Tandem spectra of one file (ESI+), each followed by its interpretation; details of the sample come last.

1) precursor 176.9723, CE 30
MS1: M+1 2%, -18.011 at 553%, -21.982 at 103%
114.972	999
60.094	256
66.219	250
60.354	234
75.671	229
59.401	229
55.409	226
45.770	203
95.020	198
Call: Likely inorganic or metal-containing ion. A better scan would help confirm this. Confidence 0.78. Observed at 171 s.

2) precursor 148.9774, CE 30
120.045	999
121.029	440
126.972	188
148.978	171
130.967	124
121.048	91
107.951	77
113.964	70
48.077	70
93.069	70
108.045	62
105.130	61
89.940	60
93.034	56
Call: Reads as iron adduct ion (FeC3H6N2Na+). A better scan would help confirm this. Confidence 0.94. The spectrum may be mixed. Observed at 172 s.

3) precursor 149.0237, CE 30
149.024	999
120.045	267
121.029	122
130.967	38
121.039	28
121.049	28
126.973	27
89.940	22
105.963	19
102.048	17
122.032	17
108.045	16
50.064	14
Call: Neutral losses: CO to 121.029. Ion formula C8H5O3+; adduct and structure open. A better scan would help confirm this. The spectrum may be mixed. Observed at 173 s.

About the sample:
Acquired on: Thermo Orbitrap Exploris 120
This injection: material: sterilized milk culture; group: thermophile; strain: isolate BR2; treatment: thermophilic isolate inoculated, 55 C for 48 hours; method: positive ion mode; chromatography: Reversed phase; ACQUITY UPLC HSS T3 (150 x 2.1mm,1.8um)
Title: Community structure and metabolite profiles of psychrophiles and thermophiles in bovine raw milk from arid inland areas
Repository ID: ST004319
